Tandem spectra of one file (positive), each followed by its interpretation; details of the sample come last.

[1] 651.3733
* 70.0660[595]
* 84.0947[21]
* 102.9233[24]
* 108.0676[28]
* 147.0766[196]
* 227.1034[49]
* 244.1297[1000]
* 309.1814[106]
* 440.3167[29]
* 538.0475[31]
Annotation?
Ion C31H51N6O9+, likely [M+H]+ of C31H50N6O9; structure open. tR 12.2 min.
Fragment ions: m/z 70.0660 C4H8N+ | m/z 147.0766 C5H11N2O3+ | m/z 227.1034 C10H15N2O4+ | m/z 244.1297 C10H18N3O4+ | m/z 309.1814 C16H25N2O4+

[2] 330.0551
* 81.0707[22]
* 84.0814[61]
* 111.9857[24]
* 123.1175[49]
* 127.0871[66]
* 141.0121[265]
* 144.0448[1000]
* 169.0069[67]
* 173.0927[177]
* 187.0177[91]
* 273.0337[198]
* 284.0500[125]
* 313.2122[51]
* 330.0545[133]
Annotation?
Likely Indolokine A3, O=C(O)CNC(=O)c1csc(C(=O)c2c[nH]c3ccccc23)n1 (C15H11N3O4S, [M+H]+). Likely class: Carboxylic acids and derivatives. tR 12.0 min.
Chance of each structure for C15H11N3O4S [M+H]+: 76% Indolokine A3, O=C(O)CNC(=O)c1csc(C(=O)c2c[nH]c3ccccc23)n1 | 24% none of these
Fragment ions: m/z 141.0121 C5H5N2OS+ (loss of C10H7NO3) | m/z 144.0448 C9H6NO+ (loss of C6H6N2O3S) | m/z 169.0069 C6H5N2O2S+ (loss of C9H7NO2) | m/z 273.0337 C13H9N2O3S+ (loss of C2H3NO) | m/z 284.0500 C14H10N3O2S+ (loss of CH2O2) | m/z 330.0545 precursor

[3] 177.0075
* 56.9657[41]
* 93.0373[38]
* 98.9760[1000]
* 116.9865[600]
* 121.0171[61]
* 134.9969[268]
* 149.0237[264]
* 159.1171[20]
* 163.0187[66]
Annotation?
Reads as calcium adduct ion (CaC4H9O5+). tR 12.1 min.

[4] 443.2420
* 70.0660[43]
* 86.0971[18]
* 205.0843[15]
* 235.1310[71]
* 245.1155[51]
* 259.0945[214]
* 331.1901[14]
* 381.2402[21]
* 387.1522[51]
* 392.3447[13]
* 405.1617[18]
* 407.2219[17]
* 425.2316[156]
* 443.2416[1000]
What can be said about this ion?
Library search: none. Formula: undetermined. Neutral losses: H2O to 425.2316. Low-mass fragments fit 86.0971 C5H12N+. tR 12.2 min.

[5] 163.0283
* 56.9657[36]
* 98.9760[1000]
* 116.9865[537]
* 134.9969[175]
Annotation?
Likely inorganic or metal-containing ion. tR 12.2 min.

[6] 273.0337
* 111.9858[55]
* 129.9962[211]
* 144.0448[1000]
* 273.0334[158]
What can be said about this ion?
Likely Indolokine A5, O=C(O)c1csc(C(=O)c2c[nH]c3ccccc23)n1 (C13H8N2O3S, [M+H]+). tR 11.9 min.
Chance of each structure for C13H8N2O3S [M+H]+: 73% Indolokine A5, O=C(O)c1csc(C(=O)c2c[nH]c3ccccc23)n1 | 3% 1H-indole-3-carbonyl 1,3-thiazole-4-carboxylate, O=C(OC(=O)c1c[nH]c2ccccc12)c1cscn1 | 24% none of these
Fragment ions: m/z 111.9858 C4H2NOS+ (loss of C9H7NO2) | m/z 129.9962 C4H4NO2S+ (loss of C9H5NO) | m/z 144.0448 C9H6NO+ (loss of C4H3NO2S) | m/z 273.0334 precursor

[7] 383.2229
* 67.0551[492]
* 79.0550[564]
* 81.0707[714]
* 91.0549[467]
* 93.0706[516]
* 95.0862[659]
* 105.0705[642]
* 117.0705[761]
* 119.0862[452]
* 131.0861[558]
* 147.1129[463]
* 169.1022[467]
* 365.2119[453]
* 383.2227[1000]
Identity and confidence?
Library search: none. Formula: undetermined. Neutral losses: H2O to 365.2119. Low-mass fragments fit 169.1022 C13H13+, 147.1129 C6H15N2O2+, 131.0861 C10H11+, 119.0862 C9H11+, 117.0705 C9H9+, 105.0705 C8H9+, 95.0862 C7H11+, 93.0706 C7H9+, 91.0549 C7H7+, 81.0707 C6H9+. tR 12.1 min.

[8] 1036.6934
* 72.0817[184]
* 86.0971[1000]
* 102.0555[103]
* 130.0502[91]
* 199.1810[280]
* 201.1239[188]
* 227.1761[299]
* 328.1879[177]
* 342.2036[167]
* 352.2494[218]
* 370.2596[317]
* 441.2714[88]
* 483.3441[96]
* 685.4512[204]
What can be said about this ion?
Ion C53H94N7O13+, likely [M+H]+ of C53H93N7O13; structure open. tR 12.3 min.
Chance of each structure for C53H93N7O13 [M+H]+: 30% Surfactin C, CC(C)CCCCCCCCCC1CC(O)=NC(CCC(=O)O)C(O)=NC(CC(C)C)C(O)=NC(CC(C)C)C(O)=NC(C(C)C)C(O)=NC(CC(=O)O)C(O)=NC(CC(C)C)C(O)=NC(CC(C)C)C(=O)O1 | 15% CCCCCCCCCCCCC1CC(=O)NC(CCC(=O)O)C(=O)NC(CC(C)C)C(=O)NC(CC(C)C)C(=O)NC(C(C)C)C(=O)NC(CC(=O)O)C(=O)NC(CC(C)C)C(=O)NC(CC(C)C)C(=O)O1 | 7% CC(C)CCCCCCCCCCC1OC(=O)C(CC(C)C)NC(=O)C(CC(C)C)NC(=O)C(CC(=O)O)NC(=O)C(C(C)C)NC(=O)C(CC(C)C)NC(=O)C(CC(C)C)NC(=O)C(CCC(=O)O)NC1=O | 6% CCC(C)CCCCCCCCC1CC(O)=NC(CCC(=O)O)C(O)=NC(CC(C)C)C(O)=NC(CC(C)C)C(O)=NC(C(C)C)C(O)=NC(CC(=O)O)C(O)=NC(CC(C)C)C(O)=NC(CC(C)C)C(=O)O1 | 5% CCC(C)CCCCCCCCC1CC(=O)NC(CCC(=O)O)C(=O)NC(CC(C)C)C(=O)NC(CC(C)C)C(=O)NC(C(C)C)C(=O)NC(CC(=O)O)C(=O)NC(CC(C)C)C(=O)NC(C(C)CC)C(=O)O1 | 37% none of these
Fragment ions: m/z 72.0817 C4H10N+ | m/z 86.0971 C5H12N+ | m/z 102.0555 C4H8NO2+ | m/z 130.0502 C5H8NO3+ | m/z 199.1810 C11H23N2O+ | m/z 201.1239 C9H17N2O3+ | m/z 227.1761 C12H23N2O2+ | m/z 328.1879 C15H26N3O5+ | m/z 342.2036 C16H28N3O5+ | m/z 352.2494 C20H34NO4+ | m/z 370.2596 C20H36NO5+ | m/z 483.3441 C26H47N2O6+

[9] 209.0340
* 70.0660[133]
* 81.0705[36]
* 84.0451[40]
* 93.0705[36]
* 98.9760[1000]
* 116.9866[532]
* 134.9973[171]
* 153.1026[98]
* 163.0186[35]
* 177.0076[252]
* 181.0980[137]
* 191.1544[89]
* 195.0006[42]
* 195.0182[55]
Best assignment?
Reads as calcium adduct ion (CaC5H13O6+). tR 11.8 min.

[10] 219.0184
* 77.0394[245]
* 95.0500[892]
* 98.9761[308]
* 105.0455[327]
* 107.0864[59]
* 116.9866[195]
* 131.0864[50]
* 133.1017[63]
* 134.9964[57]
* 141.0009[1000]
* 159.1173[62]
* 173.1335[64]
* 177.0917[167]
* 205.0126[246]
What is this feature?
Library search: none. Formula: undetermined. Low-mass fragments fit 105.0455 C6H5N2+. tR 11.8 min.

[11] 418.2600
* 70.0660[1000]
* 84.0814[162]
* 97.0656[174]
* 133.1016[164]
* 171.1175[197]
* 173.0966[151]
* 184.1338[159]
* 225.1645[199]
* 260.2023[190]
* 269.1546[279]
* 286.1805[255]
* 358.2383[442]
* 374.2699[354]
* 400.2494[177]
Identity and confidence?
Ion C24H36NO5+, likely [M+H]+ of C24H35NO5; structure open. tR 12.1 min.
Fragment ions: m/z 70.0660 C4H8N+ | m/z 84.0814 C5H10N+ | m/z 97.0656 C6H9O+ | m/z 133.1016 C10H13+ | m/z 171.1175 C13H15+ | m/z 173.0966 C12H13O+ | m/z 184.1338 C10H18NO2+ | m/z 225.1645 C17H21+ (loss of C7H15NO5) | m/z 260.2023 C17H26NO+ (loss of C7H10O4) | m/z 269.1546 C18H21O2+ (loss of C6H15NO3) | m/z 286.1805 C18H24NO2+ (loss of C6H12O3) | m/z 358.2383 C22H32NO3+ (loss of C2H4O2) | m/z 374.2699 C23H36NO3+ (loss of CO2) | m/z 400.2494 C24H34NO4+ (loss of H2O)

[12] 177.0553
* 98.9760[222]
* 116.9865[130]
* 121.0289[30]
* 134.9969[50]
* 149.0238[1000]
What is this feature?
Tentatively Monoethyl phthalate, CCOC(=O)c1ccccc1C(=O)O (C10H10O4, [M+H-H2O]+). tR 11.8 min.
Chance of each structure for C10H10O4 [M+H-H2O]+: 60% Monoethyl phthalate, CCOC(=O)c1ccccc1C(=O)O | 40% none of these
Fragment ions: m/z 149.0238 C8H5O3+ (loss of C2H4)

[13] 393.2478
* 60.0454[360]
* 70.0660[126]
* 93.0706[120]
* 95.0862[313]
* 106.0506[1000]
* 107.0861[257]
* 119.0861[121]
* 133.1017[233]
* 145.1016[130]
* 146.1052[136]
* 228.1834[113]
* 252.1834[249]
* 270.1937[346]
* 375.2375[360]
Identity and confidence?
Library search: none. Formula: undetermined. Neutral losses: H2O to 375.2375. Low-mass fragments fit 145.1016 C11H13+, 133.1017 C10H13+, 119.0861 C9H11+, 107.0861 C8H11+, 106.0506 C3H8NO3+, 95.0862 C7H11+, 93.0706 C7H9+. tR 12.2 min.

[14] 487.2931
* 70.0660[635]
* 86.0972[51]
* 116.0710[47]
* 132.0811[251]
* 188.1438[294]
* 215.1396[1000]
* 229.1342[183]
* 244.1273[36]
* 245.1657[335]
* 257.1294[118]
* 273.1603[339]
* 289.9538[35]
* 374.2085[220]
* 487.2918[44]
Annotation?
Ion C26H39N4O5+, likely [M+H]+ of C26H38N4O5; structure open. tR 12.0 min.
Fragment ions: m/z 70.0660 C4H8N+ | m/z 86.0972 C5H12N+ | m/z 116.0710 C5H10NO2+ | m/z 132.0811 C9H10N+ | m/z 188.1438 C13H18N+ | m/z 215.1396 C10H19N2O3+ | m/z 229.1342 C14H17N2O+ | m/z 245.1657 C15H21N2O+ | m/z 257.1294 C15H17N2O2+ | m/z 273.1603 C16H21N2O2+ | m/z 374.2085 C20H28N3O4+ (loss of C6H11NO) | m/z 487.2918 precursor

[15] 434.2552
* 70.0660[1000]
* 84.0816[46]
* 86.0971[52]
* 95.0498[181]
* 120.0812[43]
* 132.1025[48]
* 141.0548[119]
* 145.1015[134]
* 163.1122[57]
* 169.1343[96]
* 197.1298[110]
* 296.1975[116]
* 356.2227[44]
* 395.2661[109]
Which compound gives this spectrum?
Best ion formula, uncertain: C24H36NO6+. tR 11.8 min.
Fragment ions: m/z 70.0660 C4H8N+ | m/z 84.0816 C5H10N+ | m/z 86.0971 C5H12N+ | m/z 95.0498 C6H7O+ | m/z 120.0812 C8H10N+ | m/z 132.1025 C6H14NO2+ | m/z 141.0548 C7H9O3+ | m/z 145.1015 C11H13+ | m/z 163.1122 C11H15O+ | m/z 356.2227 C22H30NO3+ (loss of C2H6O3)

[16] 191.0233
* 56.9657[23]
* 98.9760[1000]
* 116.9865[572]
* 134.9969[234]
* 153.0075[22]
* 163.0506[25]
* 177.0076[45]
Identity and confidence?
Reads as calcium adduct ion (CaC5H11O5+). tR 12.1 min.

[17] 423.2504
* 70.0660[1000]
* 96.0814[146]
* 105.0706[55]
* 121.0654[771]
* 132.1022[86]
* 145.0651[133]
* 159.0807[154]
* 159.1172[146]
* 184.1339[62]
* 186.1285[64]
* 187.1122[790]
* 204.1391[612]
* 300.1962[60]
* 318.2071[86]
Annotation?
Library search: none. Formula: undetermined. Low-mass fragments fit 159.1172 C12H15+, 159.0807 C11H11O+, 132.1022 C6H14NO2+, 121.0654 C8H9O+, 105.0706 C8H9+, 96.0814 C6H10N+. tR 11.9 min.

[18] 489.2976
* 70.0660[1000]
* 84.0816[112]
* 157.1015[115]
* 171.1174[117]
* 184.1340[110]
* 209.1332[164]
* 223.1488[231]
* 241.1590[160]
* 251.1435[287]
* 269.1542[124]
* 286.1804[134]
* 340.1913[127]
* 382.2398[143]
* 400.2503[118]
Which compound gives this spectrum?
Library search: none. Formula: undetermined. Low-mass fragments fit 171.1174 C13H15+, 157.1015 C12H13+. tR 12.2 min.

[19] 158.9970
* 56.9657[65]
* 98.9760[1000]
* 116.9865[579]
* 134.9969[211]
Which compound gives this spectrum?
Likely inorganic or metal-containing ion. tR 12.0 min.

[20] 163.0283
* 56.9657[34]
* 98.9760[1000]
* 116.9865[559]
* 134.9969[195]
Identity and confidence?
Likely inorganic or metal-containing ion. tR 11.9 min.

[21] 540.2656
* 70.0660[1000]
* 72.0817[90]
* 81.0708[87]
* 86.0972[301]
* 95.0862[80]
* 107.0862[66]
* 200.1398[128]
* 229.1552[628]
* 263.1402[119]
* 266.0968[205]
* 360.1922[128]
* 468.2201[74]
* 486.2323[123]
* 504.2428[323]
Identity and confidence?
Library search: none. Formula: undetermined. Low-mass fragments fit 107.0862 C8H11+, 95.0862 C7H11+, 86.0972 C5H12N+. tR 11.9 min.

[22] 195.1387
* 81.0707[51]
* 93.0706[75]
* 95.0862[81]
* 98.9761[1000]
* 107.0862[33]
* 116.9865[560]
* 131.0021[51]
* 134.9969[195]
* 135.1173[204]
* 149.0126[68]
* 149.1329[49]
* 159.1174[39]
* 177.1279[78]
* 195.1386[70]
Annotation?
Best ion formula, uncertain: C12H19O2+. Some main peaks are unassigned, so the spectrum may be mixed. tR 11.9 min.

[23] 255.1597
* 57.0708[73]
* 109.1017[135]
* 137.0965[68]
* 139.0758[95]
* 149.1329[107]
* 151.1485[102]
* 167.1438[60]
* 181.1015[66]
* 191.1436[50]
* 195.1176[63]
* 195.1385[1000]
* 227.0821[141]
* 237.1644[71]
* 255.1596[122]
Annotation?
Ion C14H23O4+, likely [M+H]+ of C14H22O4; structure open. tR 12.0 min.
Fragment ions: m/z 57.0708 C4H9+ (loss of C10H14O4) | m/z 109.1017 C8H13+ (loss of C6H10O4) | m/z 137.0965 C9H13O+ (loss of C5H10O3) | m/z 139.0758 C8H11O2+ (loss of C6H12O2) | m/z 149.1329 C11H17+ (loss of C3H6O4) | m/z 151.1485 C11H19+ (loss of C3H4O4) | m/z 167.1438 C11H19O+ (loss of C3H4O3) | m/z 191.1436 C13H19O+ (loss of CH2O2 + H2O) | m/z 195.1385 C12H19O2+ (loss of C2H4O2) | m/z 255.1596 precursor

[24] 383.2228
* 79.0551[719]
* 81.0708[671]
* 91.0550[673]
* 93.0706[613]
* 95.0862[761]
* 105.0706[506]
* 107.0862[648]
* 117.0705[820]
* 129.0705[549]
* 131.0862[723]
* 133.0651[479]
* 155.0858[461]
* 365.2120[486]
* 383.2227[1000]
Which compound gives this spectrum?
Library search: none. Formula: undetermined. Neutral losses: H2O to 365.2120. Low-mass fragments fit 155.0858 C12H11+, 131.0862 C10H11+, 129.0705 C10H9+, 117.0705 C9H9+, 107.0862 C8H11+, 105.0706 C8H9+, 95.0862 C7H11+, 93.0706 C7H9+, 91.0550 C7H7+. tR 11.8 min.

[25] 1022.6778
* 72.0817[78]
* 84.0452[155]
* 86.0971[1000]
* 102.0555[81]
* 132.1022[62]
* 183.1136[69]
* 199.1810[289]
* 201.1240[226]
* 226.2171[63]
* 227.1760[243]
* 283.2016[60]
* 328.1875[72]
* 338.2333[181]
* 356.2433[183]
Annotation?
Ion C52H92N7O13+, likely [M+H]+ of C52H91N7O13; structure open. tR 11.8 min.
Chance of each structure for C52H91N7O13 [M+H]+: 30% Surfactin B, CC(C)CCCCCCCCC1CC(=O)NC(CCC(=O)O)C(=O)NC(CC(C)C)C(=O)NC(CC(C)C)C(=O)NC(C(C)C)C(=O)NC(CC(=O)O)C(=O)NC(CC(C)C)C(=O)NC(CC(C)C)C(=O)O1 | 17% CCC(C)CCCCCCCC1CC(=O)NC(CCC(=O)O)C(=O)NC(CC(C)C)C(=O)NC(CC(C)C)C(=O)NC(C(C)C)C(=O)NC(CC(=O)O)C(=O)NC(CC(C)C)C(=O)NC(CC(C)C)C(=O)O1 | 16% CCC(C)C1NC(=O)C(CC(C)C)NC(=O)C(CC(=O)O)NC(=O)C(C(C)C)NC(=O)C(CC(C)C)NC(=O)C(CC(C)C)NC(=O)C(CCC(=O)O)NC(=O)CC(CCCCCCCCC(C)C)OC1=O | 9% Surfactin, CCCCCCCCCCCC1CC(=O)NC(CCC(=O)O)C(=O)NC(CC(C)C)C(=O)NC(CC(C)C)C(=O)NC(C(C)C)C(=O)NC(CC(=O)O)C(=O)NC(CC(C)C)C(=O)NC(CC(C)C)C(=O)O1 | 28% none of these
Fragment ions: m/z 72.0817 C4H10N+ | m/z 84.0452 C4H6NO+ | m/z 86.0971 C5H12N+ | m/z 102.0555 C4H8NO2+ | m/z 132.1022 C6H14NO2+ | m/z 183.1136 C9H15N2O2+ | m/z 199.1810 C11H23N2O+ | m/z 201.1240 C9H17N2O3+ | m/z 226.2171 C14H28NO+ | m/z 227.1760 C12H23N2O2+ | m/z 328.1875 C15H26N3O5+ | m/z 338.2333 C19H32NO4+

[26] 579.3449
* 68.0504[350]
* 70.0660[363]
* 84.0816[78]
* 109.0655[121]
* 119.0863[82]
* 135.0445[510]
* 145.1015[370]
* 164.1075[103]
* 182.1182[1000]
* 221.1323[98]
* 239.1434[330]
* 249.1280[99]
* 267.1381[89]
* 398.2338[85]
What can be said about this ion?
Best ion formula, uncertain: C34H47N2O6+. tR 12.1 min.
Fragment ions: m/z 68.0504 C4H6N+ | m/z 70.0660 C4H8N+ | m/z 84.0816 C5H10N+ | m/z 109.0655 C7H9O+ | m/z 119.0863 C9H11+ | m/z 135.0445 C8H7O2+ | m/z 145.1015 C11H13+ | m/z 164.1075 C10H14NO+ | m/z 182.1182 C10H16NO2+ | m/z 221.1323 C17H17+ | m/z 239.1434 C17H19O+ | m/z 249.1280 C18H17O+ | m/z 267.1381 C18H19O2+ | m/z 398.2338 C24H32NO4+ (loss of C10H15NO2)

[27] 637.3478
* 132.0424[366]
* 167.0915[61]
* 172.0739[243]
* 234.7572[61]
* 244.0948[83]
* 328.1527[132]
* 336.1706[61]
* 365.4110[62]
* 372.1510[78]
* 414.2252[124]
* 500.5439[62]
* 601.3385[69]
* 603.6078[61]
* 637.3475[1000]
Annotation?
Best ion formula, uncertain: C30H47N6O9+. The selected precursor is its M+2 isotope peak. tR 12.2 min.

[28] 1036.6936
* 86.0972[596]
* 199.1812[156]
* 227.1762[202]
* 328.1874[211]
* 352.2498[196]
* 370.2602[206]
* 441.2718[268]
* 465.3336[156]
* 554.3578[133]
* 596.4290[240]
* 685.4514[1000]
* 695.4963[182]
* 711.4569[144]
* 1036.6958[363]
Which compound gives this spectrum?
Tentatively CCC(C)CCCCCCCC1CC(=O)NC(CCC(=O)OC)C(=O)NC(CC(C)C)C(=O)NC(CC(C)C)C(=O)NC(C(C)C)C(=O)NC(CC(=O)O)C(=O)NC(CC(C)C)C(=O)NC(CC(C)C)C(=O)O1 or a related isomer (C53H93N7O13, [M+H]+). tR 11.9 min.
Fragment ions: m/z 86.0972 C5H12N+ | m/z 199.1812 C11H23N2O+ | m/z 227.1762 C12H23N2O2+ | m/z 328.1874 C15H26N3O5+ | m/z 352.2498 C20H34NO4+ | m/z 370.2602 C20H36NO5+ | m/z 465.3336 C26H45N2O5+ | m/z 711.4569 C36H63N4O10+ | m/z 1036.6958 precursor

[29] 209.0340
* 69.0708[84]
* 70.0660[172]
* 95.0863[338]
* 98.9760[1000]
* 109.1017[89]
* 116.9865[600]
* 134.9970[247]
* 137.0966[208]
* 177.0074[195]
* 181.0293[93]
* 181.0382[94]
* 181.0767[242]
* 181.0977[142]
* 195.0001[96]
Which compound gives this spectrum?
Reads as calcium adduct ion (CaC6H12NO3Na+). tR 12.1 min.

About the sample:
Source: Bacillus amyloliquefaciens
Acquired on: Q Exactive
Preparation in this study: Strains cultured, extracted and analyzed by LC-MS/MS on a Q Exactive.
Sample: strain: GZYCT-4
Study: Tiny Earth JGI strains Batch 1
Tags: Tiny Earth, JGI, Antibiotic Discovery
Accession: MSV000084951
